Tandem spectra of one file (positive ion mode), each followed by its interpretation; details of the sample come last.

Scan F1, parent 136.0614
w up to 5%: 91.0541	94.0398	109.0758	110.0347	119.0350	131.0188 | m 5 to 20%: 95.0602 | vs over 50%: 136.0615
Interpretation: Ion formula C5H6N5+; adduct and structure open. Observed at 0.3 min.

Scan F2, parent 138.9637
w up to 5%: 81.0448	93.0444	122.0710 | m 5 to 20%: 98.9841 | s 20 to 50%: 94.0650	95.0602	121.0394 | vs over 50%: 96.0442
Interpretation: No annotation. Observed at 0.3 min.

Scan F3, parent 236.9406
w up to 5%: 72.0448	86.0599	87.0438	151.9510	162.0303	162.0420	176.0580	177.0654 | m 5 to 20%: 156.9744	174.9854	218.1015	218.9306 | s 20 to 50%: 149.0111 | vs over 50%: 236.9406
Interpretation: Reads as inorganic or metal-containing ion. This scan alone may not settle the call. Observed at 0.3 min.

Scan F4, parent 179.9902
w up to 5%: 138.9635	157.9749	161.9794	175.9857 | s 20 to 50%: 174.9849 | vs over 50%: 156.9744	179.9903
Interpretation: Reads as inorganic or metal-containing ion. Observed at 0.3 min.

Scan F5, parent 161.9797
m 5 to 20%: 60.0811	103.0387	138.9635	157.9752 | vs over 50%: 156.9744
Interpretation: Not annotated. Observed at 0.3 min.

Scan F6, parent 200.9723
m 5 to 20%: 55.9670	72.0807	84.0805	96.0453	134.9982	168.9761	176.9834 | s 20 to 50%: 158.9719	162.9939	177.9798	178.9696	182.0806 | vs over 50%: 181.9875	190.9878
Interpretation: Likely calcium adduct ion: CaC8H3NO3+. This scan alone may not settle the call. Observed at 0.3 min.

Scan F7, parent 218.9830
w up to 5%: 84.9596	130.0859	134.9985 [C4H4N2NaS+]	147.0133	156.9751	162.9935 [C5H4N2NaOS+]	172.9778	174.9851	191.9891	201.9743 | m 5 to 20%: 84.0807	190.9883 [C6H4N2NaO2S+]	200.9725 | vs over 50%: 218.9833 [C7H4N2NaO3S+ (precursor)]
Interpretation: Ion formula probably C7H4N2NaO3S+. The call may need more than this one scan. Observed at 0.2 min.

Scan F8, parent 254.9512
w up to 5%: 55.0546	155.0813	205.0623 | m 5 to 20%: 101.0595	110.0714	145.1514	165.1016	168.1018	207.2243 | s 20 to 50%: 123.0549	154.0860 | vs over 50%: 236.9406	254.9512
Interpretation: Reads as inorganic or metal-containing ion. This scan alone may not settle the call. Observed at 0.3 min.

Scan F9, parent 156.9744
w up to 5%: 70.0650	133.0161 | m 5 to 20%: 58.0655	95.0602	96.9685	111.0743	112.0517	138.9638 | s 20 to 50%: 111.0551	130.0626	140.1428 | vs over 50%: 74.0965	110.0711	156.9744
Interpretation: No annotation. Observed at 0.3 min.

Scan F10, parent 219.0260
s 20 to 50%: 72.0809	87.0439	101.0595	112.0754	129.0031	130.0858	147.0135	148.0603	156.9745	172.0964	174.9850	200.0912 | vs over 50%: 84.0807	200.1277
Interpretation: Not annotated. Observed at 0.3 min.

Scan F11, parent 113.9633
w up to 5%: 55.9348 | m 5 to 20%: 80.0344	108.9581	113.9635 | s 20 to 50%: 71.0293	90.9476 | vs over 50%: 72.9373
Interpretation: Likely iron adduct ion: FeC2H4NO+. Observed at 0.2 min.

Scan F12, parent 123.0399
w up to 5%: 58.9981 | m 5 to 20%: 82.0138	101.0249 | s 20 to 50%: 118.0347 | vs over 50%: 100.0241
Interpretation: Likely magnesium adduct ion: MgC4H7N2O+. Observed at 0.2 min.

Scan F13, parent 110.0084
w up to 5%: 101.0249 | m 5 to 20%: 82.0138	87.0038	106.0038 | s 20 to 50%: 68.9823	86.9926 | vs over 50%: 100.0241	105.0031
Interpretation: Likely magnesium adduct ion: MgC3H4NO2+. Observed at 0.2 min.

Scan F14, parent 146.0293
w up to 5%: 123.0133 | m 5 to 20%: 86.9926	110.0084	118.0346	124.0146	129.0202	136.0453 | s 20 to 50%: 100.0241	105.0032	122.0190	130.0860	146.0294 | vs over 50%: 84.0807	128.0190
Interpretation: Likely magnesium adduct ion: MgC3H8NO4+. Observed at 0.2 min.

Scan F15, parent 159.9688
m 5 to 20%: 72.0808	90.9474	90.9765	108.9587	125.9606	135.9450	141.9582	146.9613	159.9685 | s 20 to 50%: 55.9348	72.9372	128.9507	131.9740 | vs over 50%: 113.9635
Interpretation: Reads as inorganic or metal-containing ion. Observed at 0.2 min.

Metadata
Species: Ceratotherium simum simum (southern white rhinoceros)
Mass spectrometer: Q Exactive
Sex: female
Setting: zoo
Latitude and longitude as deposited: 32.88 N, 117.23 W
Health: healthy
Material: feces
Extract: methanol-water (1:1)
Method: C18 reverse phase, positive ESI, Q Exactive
Project: SD Zoo - Rhino fecal samples 2019
MassIVE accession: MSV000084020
